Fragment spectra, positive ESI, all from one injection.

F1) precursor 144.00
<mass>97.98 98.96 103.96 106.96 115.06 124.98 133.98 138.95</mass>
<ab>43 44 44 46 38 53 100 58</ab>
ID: Likely inorganic or metal-containing ion. (p = 0.65). Observed at 1.1 min.

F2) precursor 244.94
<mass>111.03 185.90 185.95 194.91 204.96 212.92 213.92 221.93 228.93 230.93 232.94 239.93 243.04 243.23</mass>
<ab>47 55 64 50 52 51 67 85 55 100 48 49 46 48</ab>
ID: Likely inorganic or metal-containing ion. (p = 0.65). Observed at 1.1 min.

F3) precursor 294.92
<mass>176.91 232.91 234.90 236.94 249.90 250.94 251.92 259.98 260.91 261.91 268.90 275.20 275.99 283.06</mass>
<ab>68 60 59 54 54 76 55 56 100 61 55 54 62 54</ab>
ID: Likely inorganic or metal-containing ion. (p = 0.65). Observed at 1.2 min.

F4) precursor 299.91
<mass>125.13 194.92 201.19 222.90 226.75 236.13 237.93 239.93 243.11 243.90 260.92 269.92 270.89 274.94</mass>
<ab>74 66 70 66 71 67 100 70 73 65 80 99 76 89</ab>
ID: Likely inorganic or metal-containing ion. (p = 0.65). Observed at 1.2 min.

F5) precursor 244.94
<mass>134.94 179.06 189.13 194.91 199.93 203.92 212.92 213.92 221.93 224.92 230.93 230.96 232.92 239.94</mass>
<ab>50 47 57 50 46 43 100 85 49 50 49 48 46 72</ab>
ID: Likely inorganic or metal-containing ion. (p = 0.65). Observed at 1.3 min.

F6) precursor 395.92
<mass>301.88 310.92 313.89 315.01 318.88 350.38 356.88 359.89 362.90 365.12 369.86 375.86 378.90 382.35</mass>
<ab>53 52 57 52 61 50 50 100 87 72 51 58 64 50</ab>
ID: Likely inorganic or metal-containing ion. (p = 0.65). Observed at 1.3 min.

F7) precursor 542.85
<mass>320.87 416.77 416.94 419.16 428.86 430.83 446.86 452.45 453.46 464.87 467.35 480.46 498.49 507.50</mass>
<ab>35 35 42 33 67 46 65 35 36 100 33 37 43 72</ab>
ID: Likely inorganic or metal-containing ion. (p = 0.65). Observed at 1.4 min.

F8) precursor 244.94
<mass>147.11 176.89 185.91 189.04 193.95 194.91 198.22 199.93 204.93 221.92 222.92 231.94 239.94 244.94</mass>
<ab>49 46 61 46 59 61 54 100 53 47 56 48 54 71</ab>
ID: Likely inorganic or metal-containing ion. (p = 0.65). Observed at 1.5 min.

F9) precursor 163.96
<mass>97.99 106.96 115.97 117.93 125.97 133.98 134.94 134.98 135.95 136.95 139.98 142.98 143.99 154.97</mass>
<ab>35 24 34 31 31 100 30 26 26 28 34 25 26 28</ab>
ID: Likely inorganic or metal-containing ion. (p = 0.65). Observed at 1.7 min.

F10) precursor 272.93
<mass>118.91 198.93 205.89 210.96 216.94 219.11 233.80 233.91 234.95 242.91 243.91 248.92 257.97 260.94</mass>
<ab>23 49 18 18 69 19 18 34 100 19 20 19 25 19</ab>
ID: Likely inorganic or metal-containing ion. (p = 0.65). Observed at 2.1 min.

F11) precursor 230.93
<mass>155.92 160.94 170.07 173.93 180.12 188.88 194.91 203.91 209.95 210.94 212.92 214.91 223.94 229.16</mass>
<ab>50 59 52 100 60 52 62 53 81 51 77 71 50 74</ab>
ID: Likely inorganic or metal-containing ion. (p = 0.65). Observed at 2.3 min.

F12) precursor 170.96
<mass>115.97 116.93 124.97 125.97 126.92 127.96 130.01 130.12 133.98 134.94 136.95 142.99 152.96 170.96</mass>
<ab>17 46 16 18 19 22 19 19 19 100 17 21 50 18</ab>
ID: Likely inorganic or metal-containing ion. (p = 0.65). Observed at 2.4 min.

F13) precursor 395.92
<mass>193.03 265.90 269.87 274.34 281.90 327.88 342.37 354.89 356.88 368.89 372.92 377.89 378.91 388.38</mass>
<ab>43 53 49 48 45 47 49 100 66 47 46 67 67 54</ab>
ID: Likely inorganic or metal-containing ion. (p = 0.65). Observed at 2.5 min.

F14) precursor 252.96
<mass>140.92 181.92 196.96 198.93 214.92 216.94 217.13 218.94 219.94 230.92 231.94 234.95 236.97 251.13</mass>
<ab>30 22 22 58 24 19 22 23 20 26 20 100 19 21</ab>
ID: Likely inorganic or metal-containing ion. (p = 0.65). Observed at 3.8 min.

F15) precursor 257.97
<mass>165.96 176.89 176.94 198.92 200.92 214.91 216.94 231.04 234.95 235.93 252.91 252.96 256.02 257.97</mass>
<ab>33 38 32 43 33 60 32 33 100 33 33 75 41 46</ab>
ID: Likely inorganic or metal-containing ion. (p = 0.65). Observed at 4.1 min.

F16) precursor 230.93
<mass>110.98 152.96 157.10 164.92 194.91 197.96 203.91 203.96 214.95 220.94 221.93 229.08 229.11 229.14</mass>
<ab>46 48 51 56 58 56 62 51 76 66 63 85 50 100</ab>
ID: Likely inorganic or metal-containing ion. (p = 0.65). Observed at 4.5 min.

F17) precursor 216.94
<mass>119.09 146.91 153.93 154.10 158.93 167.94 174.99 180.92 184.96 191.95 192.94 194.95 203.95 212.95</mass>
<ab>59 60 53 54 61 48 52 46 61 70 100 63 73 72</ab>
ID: Likely inorganic or metal-containing ion. (p = 0.65). Observed at 4.5 min.

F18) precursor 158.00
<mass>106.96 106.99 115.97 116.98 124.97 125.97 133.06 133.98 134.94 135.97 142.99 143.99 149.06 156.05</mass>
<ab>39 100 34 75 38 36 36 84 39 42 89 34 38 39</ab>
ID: Likely inorganic or metal-containing ion. (p = 0.65). Observed at 4.6 min.

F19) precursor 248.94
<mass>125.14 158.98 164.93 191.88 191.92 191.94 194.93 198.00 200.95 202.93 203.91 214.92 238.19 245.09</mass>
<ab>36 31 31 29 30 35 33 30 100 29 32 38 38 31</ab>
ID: Likely inorganic or metal-containing ion. (p = 0.65). Observed at 4.9 min.

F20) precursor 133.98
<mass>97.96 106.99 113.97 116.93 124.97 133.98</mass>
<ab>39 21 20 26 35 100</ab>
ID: Likely inorganic or metal-containing ion. (p = 0.65). Observed at 5.5 min.

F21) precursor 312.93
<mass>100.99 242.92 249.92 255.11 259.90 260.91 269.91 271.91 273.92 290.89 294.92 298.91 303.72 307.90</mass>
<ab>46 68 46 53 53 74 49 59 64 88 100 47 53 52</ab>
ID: Likely inorganic or metal-containing ion. (p = 0.65). Observed at 6.0 min.

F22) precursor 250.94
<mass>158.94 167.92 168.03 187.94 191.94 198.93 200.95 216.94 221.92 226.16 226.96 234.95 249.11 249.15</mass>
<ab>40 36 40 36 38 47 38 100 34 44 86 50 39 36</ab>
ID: Likely inorganic or metal-containing ion. (p = 0.65). Observed at 6.5 min.

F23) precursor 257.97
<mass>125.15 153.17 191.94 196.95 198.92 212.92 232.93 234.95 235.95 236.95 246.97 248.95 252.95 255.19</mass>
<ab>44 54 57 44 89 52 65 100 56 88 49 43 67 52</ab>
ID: Likely inorganic or metal-containing ion. (p = 0.65). Observed at 6.5 min.

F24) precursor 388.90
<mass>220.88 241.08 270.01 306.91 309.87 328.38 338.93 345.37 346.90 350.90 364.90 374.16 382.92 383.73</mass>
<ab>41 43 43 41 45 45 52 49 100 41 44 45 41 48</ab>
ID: Likely inorganic or metal-containing ion. (p = 0.65). Observed at 6.5 min.

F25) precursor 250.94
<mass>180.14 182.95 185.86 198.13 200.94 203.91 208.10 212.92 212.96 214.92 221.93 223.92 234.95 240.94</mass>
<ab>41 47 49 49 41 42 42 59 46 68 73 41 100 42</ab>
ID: Likely inorganic or metal-containing ion. (p = 0.65). Observed at 7.8 min.

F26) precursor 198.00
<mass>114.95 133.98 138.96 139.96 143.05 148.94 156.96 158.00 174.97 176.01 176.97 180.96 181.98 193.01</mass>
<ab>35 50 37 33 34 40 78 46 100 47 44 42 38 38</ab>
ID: Likely inorganic or metal-containing ion. (p = 0.65). Observed at 8.1 min.

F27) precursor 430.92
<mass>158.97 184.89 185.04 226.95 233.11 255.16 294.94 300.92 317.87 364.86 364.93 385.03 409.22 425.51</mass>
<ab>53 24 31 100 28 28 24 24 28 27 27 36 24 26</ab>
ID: Likely inorganic or metal-containing ion. (p = 0.65). Observed at 10.1 min.

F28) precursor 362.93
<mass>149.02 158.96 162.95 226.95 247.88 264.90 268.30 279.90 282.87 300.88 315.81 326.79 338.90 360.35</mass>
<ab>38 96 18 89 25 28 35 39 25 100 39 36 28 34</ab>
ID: Likely inorganic or metal-containing ion. (p = 0.65). Observed at 10.5 min.

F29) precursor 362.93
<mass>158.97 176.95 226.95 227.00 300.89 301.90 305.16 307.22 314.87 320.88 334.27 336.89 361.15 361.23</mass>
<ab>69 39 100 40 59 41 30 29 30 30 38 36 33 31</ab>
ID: Likely inorganic or metal-containing ion. (p = 0.65). Observed at 10.5 min.

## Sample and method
Source given for the study: Montastraea annularis
Instrument: maXis
Sample: method: maXis
Project: M annularis microbial community isolates
